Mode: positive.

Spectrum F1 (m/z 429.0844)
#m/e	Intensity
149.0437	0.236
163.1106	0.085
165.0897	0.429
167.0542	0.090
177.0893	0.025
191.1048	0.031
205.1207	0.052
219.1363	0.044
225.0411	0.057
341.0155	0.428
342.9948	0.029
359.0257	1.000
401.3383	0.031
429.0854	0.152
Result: Reads as siloxane background ion. Confidence 0.95. Eluted at 2942 s.

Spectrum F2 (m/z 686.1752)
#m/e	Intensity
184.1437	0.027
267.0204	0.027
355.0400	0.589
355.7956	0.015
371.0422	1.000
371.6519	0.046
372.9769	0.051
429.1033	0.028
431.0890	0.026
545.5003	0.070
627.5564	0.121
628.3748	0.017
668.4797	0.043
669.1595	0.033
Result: Reads as siloxane background ion. This scan alone may not settle the call. Confidence 0.93. Eluted at 2943 s.

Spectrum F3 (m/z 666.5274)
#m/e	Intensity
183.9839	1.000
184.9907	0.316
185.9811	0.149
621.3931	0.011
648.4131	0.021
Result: Reads as inorganic or metal-containing ion. Confidence 0.65. Eluted at 2950 s.

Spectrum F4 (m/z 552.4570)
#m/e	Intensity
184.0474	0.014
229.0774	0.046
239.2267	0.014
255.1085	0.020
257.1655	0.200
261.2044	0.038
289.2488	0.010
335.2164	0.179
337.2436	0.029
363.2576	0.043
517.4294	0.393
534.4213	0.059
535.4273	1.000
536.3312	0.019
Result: Ion formula C33H62NO5+; adduct and structure open. This scan alone may not settle the call. Eluted at 2953 s.

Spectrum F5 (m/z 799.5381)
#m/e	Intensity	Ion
184.0035	0.293
185.0341	0.030
269.1882	0.028
341.2859	0.060
343.3075	0.023
361.2979	0.021
477.3599	0.018
496.3652	0.023
497.3751	0.017
614.6033	0.120
627.4923	1.000
628.1603	0.022
740.6388	0.026
781.5309	0.084	C44H78O9P+
Result: Ion formula probably C44H80O10P+. Eluted at 2963 s.

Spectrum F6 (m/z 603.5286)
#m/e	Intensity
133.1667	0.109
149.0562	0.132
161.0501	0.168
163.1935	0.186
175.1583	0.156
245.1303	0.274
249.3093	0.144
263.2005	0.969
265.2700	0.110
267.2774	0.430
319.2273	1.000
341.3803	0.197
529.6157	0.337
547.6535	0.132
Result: Ion formula C39H71O4+; adduct and structure open. This scan alone may not settle the call. Eluted at 2974 s.

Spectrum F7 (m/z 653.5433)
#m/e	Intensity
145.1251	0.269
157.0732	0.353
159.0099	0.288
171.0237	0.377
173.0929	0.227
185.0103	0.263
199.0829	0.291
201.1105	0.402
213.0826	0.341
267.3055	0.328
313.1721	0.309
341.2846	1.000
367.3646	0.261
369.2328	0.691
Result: Ion formula C43H73O4+; adduct and structure open. This scan alone may not settle the call. Some main peaks are unassigned, so the spectrum may be mixed. Eluted at 2979 s.

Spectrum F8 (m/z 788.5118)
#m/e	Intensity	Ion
91.0536	0.122	C7H7+
93.0693	0.121	C7H9+
95.0849	0.178	C7H11+
105.0691	0.087	C8H9+
107.0848	0.081	C8H11+
109.1004	0.104	C8H13+
119.0847	0.112	C9H11+
131.0845	0.105	C10H11+
133.1001	0.084	C10H13+
184.0717	0.391	C5H15NO4P+
263.2347	0.106	C18H31O+
337.2715	0.103	C21H37O3+
603.5298	0.207	C39H71O4+
647.4977	1.000
Result: Ion formula C45H75NO8P+; adduct and structure open. Confidence 1.00. Eluted at 2987 s.

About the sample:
Species: Mus musculus
Preparation in this study: Modified Folch chloroform-methanol-water extraction; lipid layer in methanol; nanoUPLC HSS T3 column, 90 min gradient; Velos Orbitrap, HCD and CID, positive mode.
Strain: C57BL/6J
Method: LC-MS/MS lipidomics, HSS T3 column, Velos Orbitrap, positive mode
Material: lung
Title: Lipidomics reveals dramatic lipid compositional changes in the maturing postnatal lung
